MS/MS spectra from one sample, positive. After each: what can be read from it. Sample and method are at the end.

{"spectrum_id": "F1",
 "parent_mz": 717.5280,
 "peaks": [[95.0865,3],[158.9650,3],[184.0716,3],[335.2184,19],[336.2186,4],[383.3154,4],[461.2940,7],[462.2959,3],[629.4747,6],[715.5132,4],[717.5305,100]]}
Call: Likely formula C41H74O8 ([M+Na]+, ion C41H74NaO8+). This scan alone may not settle the call. Confidence 0.71. It comes off at 10.5 min.
Annotated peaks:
95.0865 C7H11+
335.2184 C18H32NaO4+
462.2959 C25H43NaO6+•
717.5305 precursor

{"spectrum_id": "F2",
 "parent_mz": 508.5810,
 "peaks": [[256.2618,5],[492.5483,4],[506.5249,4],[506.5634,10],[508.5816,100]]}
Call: Best ion formula, uncertain: C35H74N+. This scan alone may not settle the call. It comes off at 11.2 min.

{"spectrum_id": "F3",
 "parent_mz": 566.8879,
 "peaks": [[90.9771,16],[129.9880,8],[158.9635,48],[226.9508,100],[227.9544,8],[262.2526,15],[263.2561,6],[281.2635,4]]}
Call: Likely inorganic or metal-containing ion. Confidence 0.80. It comes off at 11.0 min.

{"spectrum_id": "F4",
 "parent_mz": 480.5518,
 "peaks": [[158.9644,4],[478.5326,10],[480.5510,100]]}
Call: Composition C33H70N+; not identified further. It comes off at 10.7 min.

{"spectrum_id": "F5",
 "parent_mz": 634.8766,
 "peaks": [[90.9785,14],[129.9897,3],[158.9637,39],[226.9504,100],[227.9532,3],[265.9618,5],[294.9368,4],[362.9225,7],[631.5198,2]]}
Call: Likely inorganic or metal-containing ion. Confidence 0.80. It comes off at 11.7 min.

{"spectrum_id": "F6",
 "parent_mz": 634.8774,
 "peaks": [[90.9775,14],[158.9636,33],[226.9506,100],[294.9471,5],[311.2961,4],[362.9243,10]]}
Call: Likely inorganic or metal-containing ion. Confidence 0.80. It comes off at 11.1 min.

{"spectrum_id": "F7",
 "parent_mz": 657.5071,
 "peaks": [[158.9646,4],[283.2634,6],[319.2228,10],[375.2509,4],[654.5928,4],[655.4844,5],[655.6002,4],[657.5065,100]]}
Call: Best ion formula, uncertain: C39H70NaO6+. It comes off at 10.6 min.
Annotated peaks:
283.2634 C18H35O2+
319.2228 C18H32NaO3+
657.5065 precursor

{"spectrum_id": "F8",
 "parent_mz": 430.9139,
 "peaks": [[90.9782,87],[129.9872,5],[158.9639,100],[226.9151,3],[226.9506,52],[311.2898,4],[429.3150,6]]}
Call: Reads as salt cluster ion (C6H6O12Na7+). Confidence 0.84. It comes off at 11.8 min.

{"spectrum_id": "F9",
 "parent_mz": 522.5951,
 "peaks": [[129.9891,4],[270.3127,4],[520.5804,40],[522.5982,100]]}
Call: Composition C36H76N+; not identified further. It comes off at 11.7 min.

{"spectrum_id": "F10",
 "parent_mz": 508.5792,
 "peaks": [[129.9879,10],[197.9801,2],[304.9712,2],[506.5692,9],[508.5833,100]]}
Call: Likely inorganic or metal-containing ion. Confidence 0.80. It comes off at 11.8 min.

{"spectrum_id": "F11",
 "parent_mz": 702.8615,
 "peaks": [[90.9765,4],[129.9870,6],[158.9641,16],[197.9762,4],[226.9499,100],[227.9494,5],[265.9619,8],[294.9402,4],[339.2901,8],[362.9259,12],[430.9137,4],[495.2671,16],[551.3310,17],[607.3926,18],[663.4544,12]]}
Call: Reads as salt cluster ion (C7H14O21P2Na9+). Confidence 0.82. It comes off at 11.3 min.

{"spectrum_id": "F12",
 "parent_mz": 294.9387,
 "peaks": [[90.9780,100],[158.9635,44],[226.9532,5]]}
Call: Likely inorganic or metal-containing ion. Confidence 0.80. It comes off at 11.6 min.

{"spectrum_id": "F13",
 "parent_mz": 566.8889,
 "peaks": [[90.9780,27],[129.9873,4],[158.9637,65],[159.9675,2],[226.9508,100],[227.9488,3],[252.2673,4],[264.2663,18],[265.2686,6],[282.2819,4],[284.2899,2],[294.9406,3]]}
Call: Likely inorganic or metal-containing ion. Confidence 0.80. It comes off at 11.5 min.

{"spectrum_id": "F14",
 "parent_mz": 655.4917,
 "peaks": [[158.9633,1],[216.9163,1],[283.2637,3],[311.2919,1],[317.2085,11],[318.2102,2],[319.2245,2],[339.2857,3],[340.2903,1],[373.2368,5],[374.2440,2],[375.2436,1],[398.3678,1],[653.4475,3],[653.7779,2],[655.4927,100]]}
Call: Best ion formula, uncertain: C39H68NaO6+. It comes off at 10.3 min.
Annotated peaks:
283.2637 C18H35O2+
317.2085 C18H30NaO3+
319.2245 C18H32NaO3+
339.2857 C19H40NaO3+
655.4927 precursor

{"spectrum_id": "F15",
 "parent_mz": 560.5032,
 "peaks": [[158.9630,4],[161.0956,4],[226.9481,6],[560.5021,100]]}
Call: Best ion formula, uncertain: C36H66NO3+. This scan alone may not settle the call. It comes off at 10.9 min.

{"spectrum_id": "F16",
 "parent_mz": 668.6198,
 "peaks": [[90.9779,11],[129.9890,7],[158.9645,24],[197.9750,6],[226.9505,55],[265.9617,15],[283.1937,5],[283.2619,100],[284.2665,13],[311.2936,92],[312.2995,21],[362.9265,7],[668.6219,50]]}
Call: Best ion formula, uncertain: C41H82NO5+. It comes off at 12.0 min.
Annotated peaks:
283.2619 C18H35O2+
311.2936 C20H39O2+
668.6219 precursor

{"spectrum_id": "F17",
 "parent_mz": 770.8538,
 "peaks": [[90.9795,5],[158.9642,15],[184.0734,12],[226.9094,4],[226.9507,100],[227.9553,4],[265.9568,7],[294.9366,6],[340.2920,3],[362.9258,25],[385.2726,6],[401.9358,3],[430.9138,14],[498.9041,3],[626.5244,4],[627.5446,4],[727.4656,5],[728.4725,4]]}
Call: Reads as salt cluster ion (C11H7O18F6Na10+). This scan alone may not settle the call. Confidence 0.82. It comes off at 12.0 min.

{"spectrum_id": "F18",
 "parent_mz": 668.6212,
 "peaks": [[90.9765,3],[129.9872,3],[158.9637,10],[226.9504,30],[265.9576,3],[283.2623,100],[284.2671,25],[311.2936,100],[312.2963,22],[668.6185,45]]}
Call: Best ion formula, uncertain: C41H82NO5+. It comes off at 11.2 min.
Annotated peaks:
283.2623 C18H35O2+
311.2936 C20H39O2+
668.6185 precursor

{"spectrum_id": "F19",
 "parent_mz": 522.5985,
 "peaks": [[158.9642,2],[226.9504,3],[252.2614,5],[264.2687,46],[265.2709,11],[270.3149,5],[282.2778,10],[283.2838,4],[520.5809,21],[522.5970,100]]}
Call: Likely formula C36H75N ([M+H]+, ion C36H76N+). It comes off at 10.9 min.

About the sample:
Organism: Mus musculus
Mass spectrometer: impact
Preparation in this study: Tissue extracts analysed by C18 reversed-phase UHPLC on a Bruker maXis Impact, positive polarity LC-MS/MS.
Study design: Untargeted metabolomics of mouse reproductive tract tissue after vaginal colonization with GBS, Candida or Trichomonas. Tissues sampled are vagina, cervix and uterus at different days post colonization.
Sample metadata: method: C18 RP-UHPLC positive maXis Impact; treatment: Candida colonization; material: uterus
